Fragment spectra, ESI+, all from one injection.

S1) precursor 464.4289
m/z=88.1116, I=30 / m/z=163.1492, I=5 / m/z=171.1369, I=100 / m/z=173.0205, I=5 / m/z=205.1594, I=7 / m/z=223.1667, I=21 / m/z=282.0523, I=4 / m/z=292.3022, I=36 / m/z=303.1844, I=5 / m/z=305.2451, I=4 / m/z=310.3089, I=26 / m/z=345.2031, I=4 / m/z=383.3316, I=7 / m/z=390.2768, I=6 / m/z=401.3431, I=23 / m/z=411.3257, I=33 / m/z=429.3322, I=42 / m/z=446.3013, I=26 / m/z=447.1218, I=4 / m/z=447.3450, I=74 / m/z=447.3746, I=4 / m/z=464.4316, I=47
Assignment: Small ions: 163.1492 C12H19+, 88.1116 C5H14N+. RT 130 s.

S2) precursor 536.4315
m/z=223.1692, I=6 "C14H23O2+" / m/z=277.2173, I=8 "C18H29O2+" / m/z=279.2316, I=3 / m/z=281.0516, I=4 / m/z=339.2511, I=10 "C20H35O4+" / m/z=340.2534, I=12 / m/z=369.2741, I=5 / m/z=387.3009, I=3 / m/z=389.3453, I=6 / m/z=403.2942, I=5 / m/z=403.3569, I=6 "C27H47O2+" / m/z=405.2986, I=10 "C25H41O4+" / m/z=419.3171, I=5 "C26H43O4+" / m/z=447.3704, I=4 / m/z=465.3778, I=22 / m/z=477.2241, I=11 / m/z=478.1985, I=9 / m/z=483.3850, I=20 "C32H51O3+ (2 H2O + NH3 lost)" / m/z=501.3953, I=100 "C32H53O4+ (H2O + NH3 lost)" / m/z=518.3878, I=3 / m/z=519.2592, I=3 / m/z=519.4045, I=58 "C32H55O5+ (NH3 lost)"
Assignment: C32H58NO5+; most likely C32H54O5 as [M+NH4]+. No structure assigned. RT 83 s.

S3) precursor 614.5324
m/z=179.1441, I=3 / m/z=193.1572, I=3 / m/z=245.2259, I=9 "C18H29+" / m/z=263.2345, I=16 / m/z=279.2328, I=8 "C18H31O2+" / m/z=280.2356, I=7 / m/z=281.2477, I=71 "C18H33O2+" / m/z=297.2458, I=3 / m/z=299.2595, I=23 "C18H35O3+" / m/z=316.2493, I=3 / m/z=317.2694, I=51 "C18H37O4+" / m/z=401.3484, I=4 / m/z=403.3604, I=3 / m/z=419.3509, I=7 / m/z=423.3861, I=4 "C27H51O3+" / m/z=437.3631, I=5 / m/z=525.4523, I=4 "C32H61O5+ (C4H11NO lost)" / m/z=543.4777, I=8 "C36H63O3+ (H9NO3 lost)" / m/z=561.4885, I=47 "C36H65O4+ (2 H2O + NH3 lost)" / m/z=579.4963, I=100 "C36H67O5+ (H2O + NH3 lost)" / m/z=597.5101, I=66 "C36H69O6+ (NH3 lost)" / m/z=614.5399, I=39 "precursor"
Assignment: C36H72NO6+; most likely C36H68O6 as [M+NH4]+. No structure assigned. RT 161 s.

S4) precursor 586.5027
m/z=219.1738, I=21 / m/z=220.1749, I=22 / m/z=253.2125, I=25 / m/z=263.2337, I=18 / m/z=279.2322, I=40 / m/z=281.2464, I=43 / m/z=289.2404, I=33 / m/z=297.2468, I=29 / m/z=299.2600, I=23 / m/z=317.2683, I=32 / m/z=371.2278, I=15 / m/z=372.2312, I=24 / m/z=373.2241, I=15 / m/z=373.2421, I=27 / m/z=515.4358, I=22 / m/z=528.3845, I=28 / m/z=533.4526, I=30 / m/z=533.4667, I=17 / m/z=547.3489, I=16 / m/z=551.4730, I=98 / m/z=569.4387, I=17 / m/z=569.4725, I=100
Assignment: Ion formula probably C34H68NO6+. This spectrum alone may not be enough to confirm it. RT 145 s.

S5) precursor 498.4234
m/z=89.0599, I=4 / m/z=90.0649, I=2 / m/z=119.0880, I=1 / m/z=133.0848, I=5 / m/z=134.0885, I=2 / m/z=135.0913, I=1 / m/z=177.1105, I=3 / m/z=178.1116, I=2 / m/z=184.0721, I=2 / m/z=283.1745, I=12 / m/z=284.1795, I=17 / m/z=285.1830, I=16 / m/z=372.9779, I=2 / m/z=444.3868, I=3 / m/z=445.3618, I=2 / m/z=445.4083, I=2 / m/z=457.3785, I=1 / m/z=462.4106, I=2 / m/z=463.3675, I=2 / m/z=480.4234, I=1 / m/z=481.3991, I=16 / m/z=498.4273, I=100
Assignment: Small ions: 135.0913 C8H11N2+, 89.0599 C4H9O2+. Possible markers: 89.0599 (polyethylene glycol unit). RT 148 s.

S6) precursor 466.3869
m/z=189.1603, I=7 / m/z=207.1717, I=7 / m/z=221.1281, I=4 / m/z=236.1518, I=9 / m/z=259.2093, I=5 / m/z=279.2310, I=5 "C18H31O2+" / m/z=301.2568, I=4 / m/z=323.2533, I=5 / m/z=331.1491, I=5 / m/z=332.1648, I=7 / m/z=333.2864, I=5 / m/z=347.2876, I=5 / m/z=385.3460, I=10 "C27H45O+ (CH7NO3 lost)" / m/z=389.3455, I=14 / m/z=395.3292, I=9 "C28H43O+ (H9NO3 lost)" / m/z=403.3572, I=45 "C27H47O2+ (CH5NO2 lost)" / m/z=406.1917, I=7 / m/z=413.3417, I=69 "C28H45O2+ (2 H2O + NH3 lost)" / m/z=431.3542, I=80 "C28H47O3+ (H2O + NH3 lost)" / m/z=449.0743, I=7 / m/z=449.3634, I=100 "C28H49O4+ (NH3 lost)" / m/z=466.3918, I=49 "precursor"
Assignment: Tentatively the lipid FA 28:4;O2 (C28H48O4, [M+NH4]+). RT 138 s.

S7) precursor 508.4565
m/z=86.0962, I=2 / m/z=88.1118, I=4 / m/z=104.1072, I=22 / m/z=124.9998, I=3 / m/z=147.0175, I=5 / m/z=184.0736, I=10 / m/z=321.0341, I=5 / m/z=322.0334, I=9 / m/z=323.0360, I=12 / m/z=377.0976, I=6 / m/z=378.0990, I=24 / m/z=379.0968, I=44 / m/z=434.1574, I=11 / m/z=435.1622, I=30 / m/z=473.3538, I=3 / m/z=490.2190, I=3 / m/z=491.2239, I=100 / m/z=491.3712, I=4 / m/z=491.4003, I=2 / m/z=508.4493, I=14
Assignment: Ion formula probably C28H62NO6+. This spectrum alone may not be enough to confirm it. RT 127 s.

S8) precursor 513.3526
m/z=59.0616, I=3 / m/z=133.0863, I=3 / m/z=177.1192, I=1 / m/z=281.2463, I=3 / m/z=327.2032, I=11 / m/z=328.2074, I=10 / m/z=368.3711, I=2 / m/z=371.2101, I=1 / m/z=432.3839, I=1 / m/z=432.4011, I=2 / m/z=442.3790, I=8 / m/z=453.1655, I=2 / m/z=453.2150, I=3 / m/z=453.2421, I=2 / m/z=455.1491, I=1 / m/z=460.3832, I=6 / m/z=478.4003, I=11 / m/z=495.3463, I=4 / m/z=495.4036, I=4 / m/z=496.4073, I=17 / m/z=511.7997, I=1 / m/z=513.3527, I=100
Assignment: Small ions: 133.0863 C6H13O3+. Possible markers: 133.0863 (polyethylene glycol unit). RT 89 s.

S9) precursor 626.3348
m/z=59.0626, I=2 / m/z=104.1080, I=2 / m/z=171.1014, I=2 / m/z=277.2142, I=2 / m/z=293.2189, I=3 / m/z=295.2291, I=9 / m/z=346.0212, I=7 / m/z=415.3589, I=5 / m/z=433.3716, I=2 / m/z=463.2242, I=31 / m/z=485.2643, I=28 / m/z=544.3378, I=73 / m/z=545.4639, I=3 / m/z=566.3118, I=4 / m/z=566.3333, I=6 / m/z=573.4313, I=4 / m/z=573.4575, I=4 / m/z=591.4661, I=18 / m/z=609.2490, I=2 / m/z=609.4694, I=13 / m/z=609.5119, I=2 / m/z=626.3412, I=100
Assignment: Formula candidates: C35H48NO9+ 0.17. RT 108 s.

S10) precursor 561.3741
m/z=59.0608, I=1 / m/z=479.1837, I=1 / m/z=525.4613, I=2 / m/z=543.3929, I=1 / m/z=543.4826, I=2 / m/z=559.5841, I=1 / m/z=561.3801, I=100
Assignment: Ion formula probably C28H58KO8+. Another ion of the same compound would help confirm this. RT 143 s.

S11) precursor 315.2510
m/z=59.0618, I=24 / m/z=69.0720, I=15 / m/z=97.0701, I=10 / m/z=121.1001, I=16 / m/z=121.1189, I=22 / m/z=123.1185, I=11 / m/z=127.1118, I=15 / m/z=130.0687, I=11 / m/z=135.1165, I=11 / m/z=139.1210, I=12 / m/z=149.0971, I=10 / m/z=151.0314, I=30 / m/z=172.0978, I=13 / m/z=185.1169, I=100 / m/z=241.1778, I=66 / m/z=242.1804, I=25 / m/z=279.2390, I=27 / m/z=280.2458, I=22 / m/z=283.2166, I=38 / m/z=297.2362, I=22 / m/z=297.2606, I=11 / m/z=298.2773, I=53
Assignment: No annotation. RT 140 s.

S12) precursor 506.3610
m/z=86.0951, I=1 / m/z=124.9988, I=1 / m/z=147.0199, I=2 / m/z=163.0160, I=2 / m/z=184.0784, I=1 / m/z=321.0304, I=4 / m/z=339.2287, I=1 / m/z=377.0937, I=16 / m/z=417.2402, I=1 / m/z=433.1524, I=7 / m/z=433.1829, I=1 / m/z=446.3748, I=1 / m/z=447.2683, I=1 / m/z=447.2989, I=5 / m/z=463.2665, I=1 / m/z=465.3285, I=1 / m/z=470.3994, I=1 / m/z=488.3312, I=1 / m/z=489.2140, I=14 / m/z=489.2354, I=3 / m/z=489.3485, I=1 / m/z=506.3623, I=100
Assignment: Ion formula C26H53NO6P+; adduct and structure open. Another ion of the same compound would help confirm this. RT 145 s.

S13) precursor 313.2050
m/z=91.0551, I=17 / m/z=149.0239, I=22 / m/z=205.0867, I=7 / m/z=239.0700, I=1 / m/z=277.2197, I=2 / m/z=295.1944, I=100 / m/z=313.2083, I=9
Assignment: Formula candidates: C16H30N2O2P+ 0.48. Precursor loses H2O to 295.1944. Small ions: 91.0551 C7H7+. Possible markers: 91.0551 (benzyl or tropylium). RT 135 s.

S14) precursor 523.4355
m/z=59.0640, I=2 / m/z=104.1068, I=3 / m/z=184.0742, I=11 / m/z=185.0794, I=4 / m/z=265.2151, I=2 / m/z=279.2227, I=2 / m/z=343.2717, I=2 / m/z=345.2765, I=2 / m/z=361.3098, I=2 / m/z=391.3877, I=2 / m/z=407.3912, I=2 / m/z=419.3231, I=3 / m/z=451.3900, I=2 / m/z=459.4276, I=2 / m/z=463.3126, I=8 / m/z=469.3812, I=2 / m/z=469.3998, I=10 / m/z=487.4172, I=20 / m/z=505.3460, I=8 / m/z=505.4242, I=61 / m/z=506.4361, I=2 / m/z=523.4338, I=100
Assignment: Precursor loses H2O to 505.4242. Small ions: 104.1068 C5H14NO+. RT 131 s.

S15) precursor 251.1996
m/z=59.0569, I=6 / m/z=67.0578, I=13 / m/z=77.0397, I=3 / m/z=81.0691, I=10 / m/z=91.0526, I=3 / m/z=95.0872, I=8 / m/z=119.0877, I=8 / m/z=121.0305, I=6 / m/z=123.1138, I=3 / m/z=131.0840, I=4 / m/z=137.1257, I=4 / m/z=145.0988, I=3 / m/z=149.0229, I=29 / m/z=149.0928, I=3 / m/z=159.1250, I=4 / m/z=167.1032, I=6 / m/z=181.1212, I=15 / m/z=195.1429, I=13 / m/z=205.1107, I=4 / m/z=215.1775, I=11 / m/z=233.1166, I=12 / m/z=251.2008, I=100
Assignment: Ion formula probably C16H27O2+. A better scan would help confirm this. RT 140 s.

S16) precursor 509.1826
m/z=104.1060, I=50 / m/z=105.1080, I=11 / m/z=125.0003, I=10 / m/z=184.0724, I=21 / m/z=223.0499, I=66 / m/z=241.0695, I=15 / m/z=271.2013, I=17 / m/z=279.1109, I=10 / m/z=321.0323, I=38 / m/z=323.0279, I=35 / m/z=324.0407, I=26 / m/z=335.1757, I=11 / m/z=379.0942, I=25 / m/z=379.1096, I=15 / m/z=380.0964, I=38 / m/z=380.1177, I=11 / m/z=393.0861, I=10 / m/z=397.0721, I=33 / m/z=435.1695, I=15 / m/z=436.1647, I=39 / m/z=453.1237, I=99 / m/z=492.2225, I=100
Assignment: Small ions: 104.1060 C5H14NO+. Possible markers: 104.1060 (choline). RT 128 s.

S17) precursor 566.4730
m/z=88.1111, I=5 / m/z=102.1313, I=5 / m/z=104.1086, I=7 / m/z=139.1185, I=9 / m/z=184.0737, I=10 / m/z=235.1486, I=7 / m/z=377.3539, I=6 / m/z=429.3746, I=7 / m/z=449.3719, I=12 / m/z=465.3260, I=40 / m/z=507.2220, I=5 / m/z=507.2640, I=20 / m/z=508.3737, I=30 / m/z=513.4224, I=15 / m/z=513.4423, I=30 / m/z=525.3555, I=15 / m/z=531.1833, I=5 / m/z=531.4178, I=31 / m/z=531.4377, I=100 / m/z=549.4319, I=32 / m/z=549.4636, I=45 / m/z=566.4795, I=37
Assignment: Precursor loses H2O + NH3 to 531.4377. Small ions: 88.1111 C5H14N+. RT 141 s.

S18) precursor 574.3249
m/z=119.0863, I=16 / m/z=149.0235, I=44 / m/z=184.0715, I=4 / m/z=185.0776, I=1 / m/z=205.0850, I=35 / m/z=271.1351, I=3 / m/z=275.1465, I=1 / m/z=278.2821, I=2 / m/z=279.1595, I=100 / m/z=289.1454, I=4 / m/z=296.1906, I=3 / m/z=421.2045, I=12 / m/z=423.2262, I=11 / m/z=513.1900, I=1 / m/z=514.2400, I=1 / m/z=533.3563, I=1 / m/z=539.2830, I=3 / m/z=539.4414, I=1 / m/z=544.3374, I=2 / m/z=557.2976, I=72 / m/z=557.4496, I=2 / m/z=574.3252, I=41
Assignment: Precursor loses NH3 to 557.2976. Small ions: 119.0863 C9H11+. RT 106 s.

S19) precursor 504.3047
m/z=195.0013, I=1 / m/z=321.0255, I=1 / m/z=322.0320, I=1 / m/z=341.3058, I=6 "C21H41O3+" / m/z=377.0903, I=3 / m/z=378.0967, I=3 / m/z=403.2120, I=2 / m/z=434.1619, I=2 / m/z=443.2549, I=9 "C21H41NaO6P+ (C2H7NO lost)" / m/z=445.2774, I=1 / m/z=461.2650, I=42 "C21H43NaO7P+ (C2H5N lost)" / m/z=469.3574, I=2 / m/z=486.3002, I=1 / m/z=486.3758, I=1 / m/z=487.2793, I=1 / m/z=487.3957, I=1 / m/z=502.6801, I=1 / m/z=502.7299, I=1 / m/z=504.3050, I=100 "precursor"
Assignment: Tentatively the lipid LPE 18:0 (C23H48NO7P, [M+Na]+). RT 150 s.

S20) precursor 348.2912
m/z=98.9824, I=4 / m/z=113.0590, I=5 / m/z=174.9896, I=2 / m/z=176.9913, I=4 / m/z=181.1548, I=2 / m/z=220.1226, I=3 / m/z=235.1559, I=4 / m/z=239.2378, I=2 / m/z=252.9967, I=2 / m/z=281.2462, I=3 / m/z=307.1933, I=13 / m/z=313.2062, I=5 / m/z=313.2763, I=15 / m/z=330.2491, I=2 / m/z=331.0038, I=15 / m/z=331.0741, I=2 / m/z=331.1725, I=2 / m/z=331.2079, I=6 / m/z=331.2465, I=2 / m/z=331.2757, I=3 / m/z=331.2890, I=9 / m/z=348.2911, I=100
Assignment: Ion formula probably C22H38NO2+. RT 119 s.

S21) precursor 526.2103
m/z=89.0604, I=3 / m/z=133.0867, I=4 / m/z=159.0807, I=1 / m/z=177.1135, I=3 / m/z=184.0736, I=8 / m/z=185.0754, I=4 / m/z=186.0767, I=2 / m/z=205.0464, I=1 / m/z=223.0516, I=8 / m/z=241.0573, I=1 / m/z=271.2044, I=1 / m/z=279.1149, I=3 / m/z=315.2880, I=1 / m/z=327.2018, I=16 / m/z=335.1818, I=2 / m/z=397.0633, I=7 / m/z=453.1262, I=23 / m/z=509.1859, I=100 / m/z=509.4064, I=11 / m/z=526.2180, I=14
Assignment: Unassigned. RT 128 s.

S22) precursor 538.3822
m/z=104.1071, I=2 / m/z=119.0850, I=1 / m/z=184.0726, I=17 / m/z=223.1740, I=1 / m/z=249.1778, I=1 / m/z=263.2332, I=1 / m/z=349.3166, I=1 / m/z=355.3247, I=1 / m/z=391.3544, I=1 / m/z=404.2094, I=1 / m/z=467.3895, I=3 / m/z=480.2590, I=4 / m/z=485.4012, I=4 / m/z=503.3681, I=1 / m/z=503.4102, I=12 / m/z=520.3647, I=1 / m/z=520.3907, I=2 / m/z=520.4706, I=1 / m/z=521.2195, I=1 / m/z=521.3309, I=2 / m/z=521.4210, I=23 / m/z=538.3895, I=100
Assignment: Small ions: 119.0850 C9H11+, 104.1071 C5H14NO+. RT 163 s.

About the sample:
Run type: pooled QC
Method: reversed-phase LC-MS positive mode QTOF
Study: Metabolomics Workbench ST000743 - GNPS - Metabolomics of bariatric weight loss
